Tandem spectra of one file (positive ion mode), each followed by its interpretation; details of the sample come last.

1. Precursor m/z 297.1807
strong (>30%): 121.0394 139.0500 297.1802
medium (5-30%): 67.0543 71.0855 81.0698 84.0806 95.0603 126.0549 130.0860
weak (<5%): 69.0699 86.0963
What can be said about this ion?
Tentative composition C15H25N2O4+. This ion alone may not settle the call. Eluted at 4.1 min.
Fragment ions: 297.1802 precursor | 139.0500 C6H7N2O2+ (C9H18O2 lost) | 130.0860 C6H12NO2+ (C9H13NO2 lost) | 126.0549 C6H8NO2+ (C9H17NO2 lost) | 121.0394 C6H5N2O+ (C9H20O3 lost) | 95.0603 C5H7N2+ | 86.0963 C5H12N+ | 84.0806 C5H10N+ | 81.0698 C6H9+ | 71.0855 C5H11+ | 69.0699 C5H9+ | 67.0543 C5H7+

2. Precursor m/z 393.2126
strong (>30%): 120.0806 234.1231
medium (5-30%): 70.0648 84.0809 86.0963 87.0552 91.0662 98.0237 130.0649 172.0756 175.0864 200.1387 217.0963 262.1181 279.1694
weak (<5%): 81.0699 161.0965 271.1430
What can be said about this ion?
[M+H]+ of C19H28N4O5; a weak lead is Asn-Phe-Leu, CC(C)CC(NC(=O)C(Cc1ccccc1)NC(=O)C(N)CC(N)=O)C(=O)O or something close to it. Eluted at 4.1 min.
Fragment ions: 279.1694 C15H23N2O3+ (C4H6N2O2 lost) | 271.1430 C16H19N2O2+ (C3H10N2O3 lost) | 262.1181 C13H16N3O3+ (C6H13NO2 lost) | 234.1231 C12H16N3O2+ (C7H13NO3 lost) | 217.0963 C12H13N2O2+ (C7H16N2O3 lost) | 200.1387 C9H18N3O2+ (C10H11NO3 lost) | 175.0864 C10H11N2O+ | 172.0756 C11H10NO+ | 161.0965 C11H13O+ | 130.0649 C9H8N+ | 120.0806 C8H10N+ | 98.0237 C4H4NO2+ | 87.0552 C3H7N2O+ | 86.0963 C5H12N+ | 84.0809 C5H10N+ | 81.0699 C6H9+ | 70.0648 C4H8N+
Possible structures for C19H28N4O5 [M+H]+ (probability): Asn-Phe-Leu, CC(C)CC(NC(=O)C(Cc1ccccc1)NC(=O)C(N)CC(N)=O)C(=O)O, p=32% | Asn-Phe-Ile, CCC(C)C(NC(=O)C(Cc1ccccc1)NC(=O)C(N)CC(N)=O)C(=O)O, p=9% | something else, p=59%

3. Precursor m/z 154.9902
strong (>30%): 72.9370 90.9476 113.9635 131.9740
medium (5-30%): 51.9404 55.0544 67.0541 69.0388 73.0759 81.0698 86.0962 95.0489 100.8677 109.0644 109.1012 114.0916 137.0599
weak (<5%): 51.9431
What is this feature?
Probably not a sample metabolite as such: iron adduct ion, FeC4H7N2O+. Eluted at 4.2 min.

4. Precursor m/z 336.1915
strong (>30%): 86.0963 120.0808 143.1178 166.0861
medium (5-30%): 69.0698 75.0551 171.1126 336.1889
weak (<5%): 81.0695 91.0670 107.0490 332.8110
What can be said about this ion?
[M+H]+ of C17H25N3O4; a weak lead is Gly-Leu-Phe, CC(C)CC(NC(=O)CN)C(=O)NC(Cc1ccccc1)C(=O)O or something close to it. Eluted at 4.2 min.
Fragment ions: 336.1889 precursor | 171.1126 C8H15N2O2+ (C9H11NO2 lost) | 166.0861 C9H12NO2+ (C8H14N2O2 lost) | 143.1178 C7H15N2O+ (C10H11NO3 lost) | 120.0808 C8H10N+ | 107.0490 C7H7O+ | 86.0963 C5H12N+ | 81.0695 C6H9+ | 75.0551 C2H7N2O+ | 69.0698 C5H9+
Possible structures for C17H25N3O4 [M+H]+ (probability): Gly-Ile-Phe, CCC(C)C(NC(=O)CN)C(=O)NC(Cc1ccccc1)C(=O)O, p=22% | Gly-Leu-Phe, CC(C)CC(NC(=O)CN)C(=O)NC(Cc1ccccc1)C(=O)O, p=19% | something else, p=59%

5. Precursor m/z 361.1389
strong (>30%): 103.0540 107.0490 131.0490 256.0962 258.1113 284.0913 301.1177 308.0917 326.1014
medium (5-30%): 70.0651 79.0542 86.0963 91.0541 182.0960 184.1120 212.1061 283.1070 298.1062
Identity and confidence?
Tentative composition C18H21N2O6+. This scan alone may not settle the call. Eluted at 4.2 min.
Fragment ions: 326.1014 C18H16NO5+ (H2O + NH3 lost) | 308.0917 C18H14NO4+ (2 H2O + NH3 lost) | 301.1177 C16H17N2O4+ (C2H4O2 lost) | 298.1062 C17H16NO4+ (CH5NO2 lost) | 284.0913 C16H14NO4+ (C2H7NO2 lost) | 283.1070 C16H15N2O3+ (C2H6O3 lost) | 258.1113 C15H16NO3+ (C3H5NO3 lost) | 256.0962 C15H14NO3+ (C3H7NO3 lost) | 212.1061 C14H14NO+ (C4H7NO5 lost) | 184.1120 C13H14N+ (C5H7NO6 lost) | 182.0960 C13H12N+ (C5H9NO6 lost) | 131.0490 C9H7O+ | 107.0490 C7H7O+ | 103.0540 C8H7+ | 91.0541 C7H7+ | 86.0963 C5H12N+ | 79.0542 C6H7+ | 70.0651 C4H8N+

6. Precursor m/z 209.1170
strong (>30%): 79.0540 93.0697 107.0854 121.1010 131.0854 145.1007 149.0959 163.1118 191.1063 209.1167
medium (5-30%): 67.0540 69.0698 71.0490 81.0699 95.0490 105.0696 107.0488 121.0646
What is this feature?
[M+H-H2O]+ of C12H18O4; a weak lead is 12-hydroxyjasmonic acid, O=C(O)CC1CCC(=O)C1CC=CCCO or something close to it. Eluted at 4.2 min.
Fragment ions: 209.1167 precursor | 191.1063 C12H15O2+ (H2O lost) | 163.1118 C11H15O+ (CH2O2 lost) | 149.0959 C10H13O+ (C2H4O2 lost) | 145.1007 C11H13+ (CH2O2 + H2O lost) | 131.0854 C10H11+ (C2H6O3 lost) | 121.1010 C9H13+ (C3H4O3 lost) | 121.0646 C8H9O+ (C4H8O2 lost) | 107.0854 C8H11+ (C4H6O3 lost) | 107.0488 C7H7O+ (C5H10O2 lost) | 105.0696 C8H9+ (C4H8O3 lost) | 95.0490 C6H7O+ (C6H10O2 lost) | 93.0697 C7H9+ (C5H8O3 lost) | 81.0699 C6H9+ (C6H8O3 lost) | 79.0540 C6H7+ (C6H10O3 lost) | 71.0490 C4H7O+ (C8H10O2 lost) | 69.0698 C5H9+ (C7H8O3 lost) | 67.0540 C5H7+ (C7H10O3 lost)
Possible structures for C12H18O4 [M+H-H2O]+ (probability): 12-hydroxyjasmonic acid, O=C(O)CC1CCC(=O)C1CC=CCCO, p=22% | 4'-hydroxyjasmonic acid, CC(O)C=CCC1C(=O)CCC1CC(=O)O, p=6% | something else, p=72%

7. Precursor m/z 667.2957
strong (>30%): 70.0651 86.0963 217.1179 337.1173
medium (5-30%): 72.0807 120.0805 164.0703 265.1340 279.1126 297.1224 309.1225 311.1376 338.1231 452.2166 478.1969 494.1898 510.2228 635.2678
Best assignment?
Tentative composition C34H43N4O10+. Eluted at 4.3 min.
Fragment ions: 635.2678 C33H39N4O9+ (CH4O lost) | 510.2228 C27H32N3O7+ (C7H11NO3 lost) | 494.1898 C26H28N3O7+ (C8H15NO3 lost) | 478.1969 C26H28N3O6+ (C8H15NO4 lost) | 452.2166 C25H30N3O5+ | 337.1173 C19H17N2O4+ | 311.1376 C18H19N2O3+ | 309.1225 C18H17N2O3+ | 297.1224 C17H17N2O3+ | 279.1126 C17H15N2O2+ | 265.1340 C17H17N2O+ | 217.1179 C9H17N2O4+ | 164.0703 C9H10NO2+ | 120.0805 C8H10N+ | 86.0963 C5H12N+ | 72.0807 C4H10N+ | 70.0651 C4H8N+

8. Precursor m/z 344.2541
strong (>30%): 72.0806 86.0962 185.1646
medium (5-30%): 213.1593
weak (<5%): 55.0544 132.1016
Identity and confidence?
[M+H]+ of C17H33N3O4; a weak lead is Val-Leu-Ile, CCC(C)C(NC(=O)C(CC(C)C)NC(=O)C(N)C(C)C)C(=O)O or something close to it. Eluted at 4.3 min.
Fragment ions: 213.1593 C11H21N2O2+ (C6H13NO2 lost) | 185.1646 C10H21N2O+ (C7H13NO3 lost) | 132.1016 C6H14NO2+ | 86.0962 C5H12N+ | 72.0806 C4H10N+ | 55.0544 C4H7+
Possible structures for C17H33N3O4 [M+H]+ (probability): Val-Ile-Ile, CCC(C)C(NC(=O)C(NC(=O)C(N)C(C)C)C(C)CC)C(=O)O, p=6% | Val-Ile-Leu, CCC(C)C(NC(=O)C(N)C(C)C)C(=O)NC(CC(C)C)C(=O)O, p=4% | Val-Leu-Ile, CCC(C)C(NC(=O)C(CC(C)C)NC(=O)C(N)C(C)C)C(=O)O, p=3% | something else, p=87%

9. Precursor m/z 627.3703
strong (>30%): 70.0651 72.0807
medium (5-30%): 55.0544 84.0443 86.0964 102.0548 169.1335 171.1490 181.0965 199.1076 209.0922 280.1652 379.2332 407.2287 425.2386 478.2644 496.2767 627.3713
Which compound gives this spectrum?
Likely formula C29H50N6O9 ([M+H]+, ion C29H51N6O9+). Eluted at 4.3 min.
Fragment ions: 627.3713 precursor | 496.2767 C23H38N5O7+ (C6H13NO2 lost) | 478.2644 C23H36N5O6+ (C6H15NO3 lost) | 425.2386 C20H33N4O6+ | 407.2287 C20H31N4O5+ | 280.1652 C14H22N3O3+ | 209.0922 C10H13N2O3+ | 199.1076 C9H15N2O3+ | 181.0965 C9H13N2O2+ | 171.1490 C9H19N2O+ | 169.1335 C9H17N2O+ | 102.0548 C4H8NO2+ | 86.0964 C5H12N+ | 84.0443 C4H6NO+ | 72.0807 C4H10N+ | 70.0651 C4H8N+ | 55.0544 C4H7+
Possible structures for C29H50N6O9 [M+H]+ (probability): CC(C)CC(NC(=O)C(C)NC(=O)C(NC(=O)C(NC(=O)C1CCCN1C(=O)C(N)CCC(=O)O)C(C)C)C(C)C)C(=O)O (in silico), p=12% | something else, p=88%

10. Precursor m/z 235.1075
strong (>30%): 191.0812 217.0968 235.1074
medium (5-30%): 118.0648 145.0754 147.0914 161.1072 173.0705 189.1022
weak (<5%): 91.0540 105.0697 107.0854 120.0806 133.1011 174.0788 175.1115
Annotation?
Tentatively 4-(2-hydroxyethyl)-6,7-dimethyl-1H-quinoxaline-2,3-dione, Cc1cc2[nH]c(=O)c(=O)n(CCO)c2cc1C (C12H14N2O3, [M+H]+). Eluted at 4.3 min.
Fragment ions: 235.1074 precursor | 217.0968 C12H13N2O2+ (H2O lost) | 191.0812 C10H11N2O2+ (C2H4O lost) | 189.1022 C11H13N2O+ (CH2O2 lost) | 173.0705 C10H9N2O+ (C2H6O2 lost) | 161.1072 C10H13N2+ (C2H2O3 lost) | 147.0914 C9H11N2+ (C3H4O3 lost) | 145.0754 C9H9N2+ (C3H6O3 lost) | 133.1011 C10H13+ (C2H2N2O3 lost) | 120.0806 C8H10N+ (C4H5NO3 lost) | 118.0648 C8H8N+ (C4H7NO3 lost) | 107.0854 C8H11+ (C4H4N2O3 lost) | 105.0697 C8H9+ (C4H6N2O3 lost) | 91.0540 C7H7+ (C5H8N2O3 lost)
Possible structures for C12H14N2O3 [M+H]+ (probability): 4-(2-hydroxyethyl)-6,7-dimethyl-1H-quinoxaline-2,3-dione, Cc1cc2[nH]c(=O)c(=O)n(CCO)c2cc1C, p=58% | something else, p=42%

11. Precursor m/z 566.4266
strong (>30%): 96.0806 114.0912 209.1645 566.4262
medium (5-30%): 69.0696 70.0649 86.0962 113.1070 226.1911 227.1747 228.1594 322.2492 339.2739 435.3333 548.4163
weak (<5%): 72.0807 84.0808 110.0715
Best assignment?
Tentative composition C30H56N5O5+. Likely class: Lactams. Eluted at 4.3 min.
Fragment ions: 566.4262 precursor | 548.4163 C30H54N5O4+ (H2O lost) | 435.3333 C24H43N4O3+ (C6H13NO2 lost) | 339.2739 C18H35N4O2+ | 322.2492 C18H32N3O2+ | 228.1594 C12H22NO3+ | 227.1747 C12H23N2O2+ | 226.1911 C12H24N3O+ | 209.1645 C12H21N2O+ | 114.0912 C6H12NO+ | 113.1070 C6H13N2+ | 110.0715 C5H8N3+ | 96.0806 C6H10N+ | 86.0962 C5H12N+ | 84.0808 C5H10N+ | 72.0807 C4H10N+ | 70.0649 C4H8N+ | 69.0696 C5H9+
Possible structures for C30H55N5O5 [M+H]+ (probability): O=C1CCCCCNC(=O)CCCCCNC(=O)CCCCCNC(=O)CCCCCNC(=O)CCCCCN1, p=48% | something else, p=52%

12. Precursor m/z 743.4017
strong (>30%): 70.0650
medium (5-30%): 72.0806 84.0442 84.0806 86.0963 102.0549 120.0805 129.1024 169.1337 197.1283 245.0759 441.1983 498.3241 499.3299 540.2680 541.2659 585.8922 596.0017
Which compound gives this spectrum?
Likely formula C33H55N7O12 ([M+H]+, ion C33H56N7O12+). What was isolated is the M+1 isotope of that ion. Eluted at 4.3 min.

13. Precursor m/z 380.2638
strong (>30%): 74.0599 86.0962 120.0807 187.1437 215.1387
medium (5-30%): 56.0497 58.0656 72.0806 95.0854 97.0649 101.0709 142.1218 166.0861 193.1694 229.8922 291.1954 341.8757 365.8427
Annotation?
Tentative composition C18H38NO7+. This scan alone may not settle the call. Eluted at 4.3 min.

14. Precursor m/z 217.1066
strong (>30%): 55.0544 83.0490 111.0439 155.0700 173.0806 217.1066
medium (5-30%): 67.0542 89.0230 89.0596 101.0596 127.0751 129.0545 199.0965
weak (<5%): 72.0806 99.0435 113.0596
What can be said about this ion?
Likely formula C10H16O5 ([M+H]+, ion C10H17O5+). Eluted at 4.4 min.
Fragment ions: 217.1066 precursor | 199.0965 C10H15O4+ (H2O lost) | 173.0806 C8H13O4+ (C2H4O lost) | 155.0700 C8H11O3+ (C2H6O2 lost) | 129.0545 C6H9O3+ (C4H8O2 lost) | 127.0751 C7H11O2+ (C3H6O3 lost) | 113.0596 C6H9O2+ (C4H8O3 lost) | 111.0439 C6H7O2+ (C4H10O3 lost) | 101.0596 C5H9O2+ (C5H8O3 lost) | 99.0435 C5H7O2+ (C5H10O3 lost) | 89.0596 C4H9O2+ (C6H8O3 lost) | 89.0230 C3H5O3+ (C7H12O2 lost) | 83.0490 C5H7O+ (C5H10O4 lost) | 67.0542 C5H7+ (C5H10O5 lost) | 55.0544 C4H7+ (C6H10O5 lost)
Possible structures (probability): Lactone G (AA-DEG), O=C1CCCCC(=O)OCCOCCO1 as [M+H]+, p=30% | bis(2-hydroxyethyl) hexanedioate, O=C(CCCCC(=O)OCCO)OCCO as [M+H-H2O]+, p=14% | something else, p=56%

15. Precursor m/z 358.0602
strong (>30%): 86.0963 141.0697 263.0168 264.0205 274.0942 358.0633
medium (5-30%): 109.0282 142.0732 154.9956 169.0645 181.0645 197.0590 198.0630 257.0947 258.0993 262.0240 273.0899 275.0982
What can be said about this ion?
Reads as metal adduct ion. Eluted at 4.4 min.

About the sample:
Organism or sample type: Mus musculus
Mass spectrometer: Q Exactive
Run details: material: feces; extract: 70% methanol; genotype: wild type
Dataset: BAAT knockout mouse metabolome
